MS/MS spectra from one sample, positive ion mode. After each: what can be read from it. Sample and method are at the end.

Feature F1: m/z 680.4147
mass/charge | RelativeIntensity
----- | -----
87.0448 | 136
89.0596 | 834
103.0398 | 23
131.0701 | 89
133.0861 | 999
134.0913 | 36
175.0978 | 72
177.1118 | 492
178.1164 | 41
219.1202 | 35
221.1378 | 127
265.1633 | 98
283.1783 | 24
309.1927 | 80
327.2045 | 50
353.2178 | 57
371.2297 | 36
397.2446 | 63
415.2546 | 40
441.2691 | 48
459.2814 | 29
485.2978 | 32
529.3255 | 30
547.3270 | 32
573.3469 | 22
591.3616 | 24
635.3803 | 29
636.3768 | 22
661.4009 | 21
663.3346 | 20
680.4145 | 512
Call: [M+H]+ of C30H62O16; best candidate, uncertain: HO-PEG15-OH, OCCOCCOCCOCCOCCOCCOCCOCCOCCOCCOCCOCCOCCOCCOCCO. The selected precursor is its M+1 isotope peak. Confidence 0.70. Retention 3.1 min.

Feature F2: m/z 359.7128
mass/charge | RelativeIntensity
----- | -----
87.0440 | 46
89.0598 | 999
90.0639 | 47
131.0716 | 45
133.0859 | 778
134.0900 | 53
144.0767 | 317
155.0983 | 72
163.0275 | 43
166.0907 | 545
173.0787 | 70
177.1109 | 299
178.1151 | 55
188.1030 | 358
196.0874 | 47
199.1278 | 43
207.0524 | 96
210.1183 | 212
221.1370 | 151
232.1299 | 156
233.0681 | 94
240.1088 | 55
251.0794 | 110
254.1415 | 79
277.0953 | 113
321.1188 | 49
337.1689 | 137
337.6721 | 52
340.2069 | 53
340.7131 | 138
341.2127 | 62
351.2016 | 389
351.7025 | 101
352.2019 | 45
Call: Fragments with one fitting formula: 144.0767 C5H10N3O2+, 89.0598 C4H9O2+. Often a marker: 89.0598 (polyethylene glycol unit); isomers are possible. Retention 3.1 min.

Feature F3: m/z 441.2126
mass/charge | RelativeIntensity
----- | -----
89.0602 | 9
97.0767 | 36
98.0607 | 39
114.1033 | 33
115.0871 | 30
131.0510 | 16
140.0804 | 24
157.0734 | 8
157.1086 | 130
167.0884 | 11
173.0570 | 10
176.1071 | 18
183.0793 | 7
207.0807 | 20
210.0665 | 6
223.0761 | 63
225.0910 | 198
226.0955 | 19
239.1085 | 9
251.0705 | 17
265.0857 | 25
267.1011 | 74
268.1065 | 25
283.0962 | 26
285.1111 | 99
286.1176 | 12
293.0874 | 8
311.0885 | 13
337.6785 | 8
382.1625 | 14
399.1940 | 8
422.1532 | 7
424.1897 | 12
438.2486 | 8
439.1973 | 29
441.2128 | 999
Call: Likely formula C23H28N4O5 ([M+H]+, ion C23H29N4O5+). This scan alone may not settle the call. Confidence 0.71. Retention 3.1 min.
Assigned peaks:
- 97.0767 C5H9N2+
- 98.0607 C5H8NO+
- 114.1033 C5H12N3+
- 115.0871 C5H11N2O+
- 157.1086 C6H13N4O+
- 176.1071 C11H14NO+
- 207.0807 C15H11O+
- 223.0761 C15H11O2+
- 225.0910 C15H13O2+
- 251.0705 C16H11O3+
- 265.0857 C17H13O3+
- 267.1011 C17H15O3+
- 283.0962 C17H15O4+
- 285.1111 C17H17O4+
- 286.1176 C15H16N3O3+
- 441.2128 C23H29N4O5+ precursor

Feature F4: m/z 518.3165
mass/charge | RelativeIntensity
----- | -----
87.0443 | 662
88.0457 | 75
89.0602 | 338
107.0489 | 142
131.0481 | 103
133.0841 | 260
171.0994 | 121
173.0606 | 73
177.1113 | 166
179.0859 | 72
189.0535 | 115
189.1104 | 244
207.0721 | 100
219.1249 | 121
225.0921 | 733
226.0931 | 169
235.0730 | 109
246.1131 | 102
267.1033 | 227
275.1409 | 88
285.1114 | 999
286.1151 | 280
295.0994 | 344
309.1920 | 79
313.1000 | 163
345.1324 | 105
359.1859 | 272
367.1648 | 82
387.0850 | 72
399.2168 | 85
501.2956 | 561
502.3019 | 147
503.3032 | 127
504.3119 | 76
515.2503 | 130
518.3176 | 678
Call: Best ion formula, uncertain: C22H48NO12+. This scan alone may not settle the call. Retention 3.1 min.

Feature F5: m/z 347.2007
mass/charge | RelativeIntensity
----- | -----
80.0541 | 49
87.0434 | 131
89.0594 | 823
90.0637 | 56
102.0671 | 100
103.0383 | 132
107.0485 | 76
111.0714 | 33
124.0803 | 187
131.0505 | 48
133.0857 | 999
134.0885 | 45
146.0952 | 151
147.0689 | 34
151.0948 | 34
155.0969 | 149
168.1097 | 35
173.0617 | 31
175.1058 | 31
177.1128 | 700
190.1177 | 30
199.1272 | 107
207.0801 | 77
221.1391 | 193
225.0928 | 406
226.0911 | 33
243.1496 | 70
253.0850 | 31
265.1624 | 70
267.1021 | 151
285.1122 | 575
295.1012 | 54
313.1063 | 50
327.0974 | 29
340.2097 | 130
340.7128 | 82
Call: Fragments with one fitting formula: 89.0594 C4H9O2+, 87.0434 C4H7O2+. Often a marker: 89.0594 (polyethylene glycol unit); isomers are possible. Retention 3.1 min.

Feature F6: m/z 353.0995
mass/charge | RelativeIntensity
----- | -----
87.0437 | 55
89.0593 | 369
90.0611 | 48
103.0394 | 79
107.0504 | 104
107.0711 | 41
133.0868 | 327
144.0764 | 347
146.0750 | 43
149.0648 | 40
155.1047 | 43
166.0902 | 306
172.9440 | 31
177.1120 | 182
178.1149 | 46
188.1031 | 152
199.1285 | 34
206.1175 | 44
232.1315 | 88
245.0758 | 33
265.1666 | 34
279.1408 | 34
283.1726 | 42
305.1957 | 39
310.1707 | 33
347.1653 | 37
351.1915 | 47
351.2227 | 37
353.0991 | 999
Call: Ion formula C18H18NaO6+; adduct and structure open. This ion alone may not settle the call. Retention 3.1 min.

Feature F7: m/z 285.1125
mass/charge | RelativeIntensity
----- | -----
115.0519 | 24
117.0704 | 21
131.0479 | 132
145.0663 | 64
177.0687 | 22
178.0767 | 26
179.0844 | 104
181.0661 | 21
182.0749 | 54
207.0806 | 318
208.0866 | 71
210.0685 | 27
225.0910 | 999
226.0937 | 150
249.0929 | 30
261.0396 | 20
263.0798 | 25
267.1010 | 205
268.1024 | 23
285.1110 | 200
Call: Ion formula C17H17O4+; adduct and structure open. This scan alone may not settle the call. Confidence 0.94. Retention 3.1 min.
Assigned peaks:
- 179.0844 C14H11+
- 207.0806 C15H11O+
- 225.0910 C15H13O2+
- 267.1010 C17H15O3+
- 285.1110 C17H17O4+ precursor

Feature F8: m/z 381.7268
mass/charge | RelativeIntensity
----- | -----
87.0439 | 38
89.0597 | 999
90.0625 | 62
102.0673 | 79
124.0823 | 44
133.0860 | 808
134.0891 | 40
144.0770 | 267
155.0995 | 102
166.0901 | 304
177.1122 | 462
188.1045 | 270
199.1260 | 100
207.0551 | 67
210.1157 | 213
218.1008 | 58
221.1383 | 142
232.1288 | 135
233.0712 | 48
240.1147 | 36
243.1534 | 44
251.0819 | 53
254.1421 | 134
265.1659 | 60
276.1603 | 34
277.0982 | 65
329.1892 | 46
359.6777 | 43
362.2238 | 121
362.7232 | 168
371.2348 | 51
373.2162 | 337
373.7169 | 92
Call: Fragments with one fitting formula: 144.0770 C5H10N3O2+, 89.0597 C4H9O2+. Often a marker: 89.0597 (polyethylene glycol unit); isomers are possible. Retention 3.1 min.

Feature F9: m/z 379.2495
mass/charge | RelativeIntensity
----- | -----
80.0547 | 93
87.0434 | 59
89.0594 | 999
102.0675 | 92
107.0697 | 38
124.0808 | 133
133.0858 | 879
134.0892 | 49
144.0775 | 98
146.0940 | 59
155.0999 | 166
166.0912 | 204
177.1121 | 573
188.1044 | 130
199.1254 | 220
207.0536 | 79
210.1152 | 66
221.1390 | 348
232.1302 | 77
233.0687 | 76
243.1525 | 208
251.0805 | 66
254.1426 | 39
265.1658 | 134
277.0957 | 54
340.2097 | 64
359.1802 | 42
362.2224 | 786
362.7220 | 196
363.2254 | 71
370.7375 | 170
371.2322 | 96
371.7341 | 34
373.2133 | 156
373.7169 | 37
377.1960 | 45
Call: Best ion formula, uncertain: C22H35O5+. This scan alone may not settle the call. Confidence 0.70. Retention 3.1 min.
Assigned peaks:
- 87.0434 C4H7O2+

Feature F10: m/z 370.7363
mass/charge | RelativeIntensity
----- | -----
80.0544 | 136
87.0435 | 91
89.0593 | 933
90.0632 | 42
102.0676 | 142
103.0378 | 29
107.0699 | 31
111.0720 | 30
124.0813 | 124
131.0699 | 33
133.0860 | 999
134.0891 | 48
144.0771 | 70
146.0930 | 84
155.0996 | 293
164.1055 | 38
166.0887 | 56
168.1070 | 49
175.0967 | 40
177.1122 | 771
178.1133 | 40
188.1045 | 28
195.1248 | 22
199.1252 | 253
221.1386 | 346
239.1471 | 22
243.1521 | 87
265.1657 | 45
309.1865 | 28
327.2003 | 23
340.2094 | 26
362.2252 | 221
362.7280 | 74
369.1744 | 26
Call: Fragments with one fitting formula: 144.0771 C5H10N3O2+, 89.0593 C4H9O2+, 87.0435 C4H7O2+. Often a marker: 89.0593 (polyethylene glycol unit); isomers are possible. Retention 3.1 min.

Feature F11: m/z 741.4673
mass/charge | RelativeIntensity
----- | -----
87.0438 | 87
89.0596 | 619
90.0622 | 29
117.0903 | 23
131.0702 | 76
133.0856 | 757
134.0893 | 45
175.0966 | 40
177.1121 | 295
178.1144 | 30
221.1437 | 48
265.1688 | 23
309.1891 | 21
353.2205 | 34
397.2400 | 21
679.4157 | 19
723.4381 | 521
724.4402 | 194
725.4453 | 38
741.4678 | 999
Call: Fragments with one fitting formula: 131.0702 C6H11O3+, 89.0596 C4H9O2+, 87.0438 C4H7O2+. Often a marker: 89.0596 (polyethylene glycol unit); isomers are possible. Retention 3.1 min.

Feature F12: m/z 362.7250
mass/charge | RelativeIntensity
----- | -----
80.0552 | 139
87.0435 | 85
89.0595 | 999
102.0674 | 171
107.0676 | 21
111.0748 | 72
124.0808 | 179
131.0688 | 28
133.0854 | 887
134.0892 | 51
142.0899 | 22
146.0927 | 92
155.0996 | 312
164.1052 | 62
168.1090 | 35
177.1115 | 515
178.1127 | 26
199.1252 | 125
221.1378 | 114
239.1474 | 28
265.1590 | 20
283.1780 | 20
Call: Fragments with one fitting formula: 146.0927 C5H12N3O2+, 89.0595 C4H9O2+, 87.0435 C4H7O2+. Often a marker: 89.0595 (polyethylene glycol unit); isomers are possible. Retention 3.2 min.

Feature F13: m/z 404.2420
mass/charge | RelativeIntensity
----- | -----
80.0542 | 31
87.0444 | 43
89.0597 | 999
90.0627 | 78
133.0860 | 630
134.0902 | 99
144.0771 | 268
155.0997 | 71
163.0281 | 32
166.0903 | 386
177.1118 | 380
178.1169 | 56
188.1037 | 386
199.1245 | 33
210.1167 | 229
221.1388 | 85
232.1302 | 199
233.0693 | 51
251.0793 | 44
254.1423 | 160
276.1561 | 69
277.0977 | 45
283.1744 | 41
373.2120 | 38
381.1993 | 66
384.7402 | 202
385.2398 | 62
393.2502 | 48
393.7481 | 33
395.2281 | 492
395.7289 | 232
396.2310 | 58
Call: Fragments with one fitting formula: 144.0771 C5H10N3O2+, 89.0597 C4H9O2+. Often a marker: 89.0597 (polyethylene glycol unit); isomers are possible. Retention 3.2 min.

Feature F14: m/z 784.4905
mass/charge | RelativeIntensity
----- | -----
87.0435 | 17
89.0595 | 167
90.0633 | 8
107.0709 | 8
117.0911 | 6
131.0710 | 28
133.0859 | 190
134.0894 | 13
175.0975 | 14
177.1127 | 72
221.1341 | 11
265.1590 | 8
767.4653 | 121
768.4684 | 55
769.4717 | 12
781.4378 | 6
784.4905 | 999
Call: [M+NH4]+ of C34H70O18, probably HO-PEG17-OH, OCCOCCOCCOCCOCCOCCOCCOCCOCCOCCOCCOCCOCCOCCOCCOCCOCCO. Confidence 0.81. Retention 3.2 min.
Assigned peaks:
- 87.0435 C4H7O2+
- 89.0595 C4H9O2+ (*CCOCCO)
- 131.0710 C6H11O3+
- 177.1127 C8H17O4+ (*CCOCCOCCOCCO)
- 265.1590 C19H21O+
- 767.4653 C34H71O18+
- 784.4905 C34H74NO18+ precursor
Possible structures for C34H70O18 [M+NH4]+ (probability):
- HO-PEG17-OH, OCCOCCOCCOCCOCCOCCOCCOCCOCCOCCOCCOCCOCCOCCOCCOCCOCCO 0.81
- something else 0.19

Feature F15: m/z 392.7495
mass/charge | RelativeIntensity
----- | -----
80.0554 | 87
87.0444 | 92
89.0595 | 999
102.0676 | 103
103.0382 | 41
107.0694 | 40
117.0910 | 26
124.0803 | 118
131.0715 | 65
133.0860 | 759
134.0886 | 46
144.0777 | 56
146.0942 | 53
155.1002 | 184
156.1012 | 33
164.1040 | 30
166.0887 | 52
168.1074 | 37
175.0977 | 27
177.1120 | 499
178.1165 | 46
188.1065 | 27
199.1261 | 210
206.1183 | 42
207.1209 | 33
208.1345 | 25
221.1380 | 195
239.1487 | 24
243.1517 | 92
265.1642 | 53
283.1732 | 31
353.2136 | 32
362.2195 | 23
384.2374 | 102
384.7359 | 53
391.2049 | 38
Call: Fragments with one fitting formula: 89.0595 C4H9O2+, 87.0444 C4H7O2+. Often a marker: 89.0595 (polyethylene glycol unit); isomers are possible. Retention 3.2 min.

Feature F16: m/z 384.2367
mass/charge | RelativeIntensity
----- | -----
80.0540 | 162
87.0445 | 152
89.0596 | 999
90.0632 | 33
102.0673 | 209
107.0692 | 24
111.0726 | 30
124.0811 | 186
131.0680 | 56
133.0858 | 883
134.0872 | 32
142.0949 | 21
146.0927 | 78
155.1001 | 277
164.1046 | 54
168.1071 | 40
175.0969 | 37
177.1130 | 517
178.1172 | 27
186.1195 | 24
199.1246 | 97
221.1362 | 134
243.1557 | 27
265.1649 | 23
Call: Best ion formula, uncertain: C20H34NO6+. This scan alone may not settle the call. Confidence 0.81. Retention 3.2 min.
Assigned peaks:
- 87.0445 C4H7O2+
- 89.0596 C4H9O2+
- 177.1130 C8H17O4+

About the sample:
Species: Homo sapiens
MS platform: maXis
Study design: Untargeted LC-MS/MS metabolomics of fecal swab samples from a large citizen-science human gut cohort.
Material: feces
Extract: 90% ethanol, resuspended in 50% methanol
Dataset: AmericanGut3K dataset
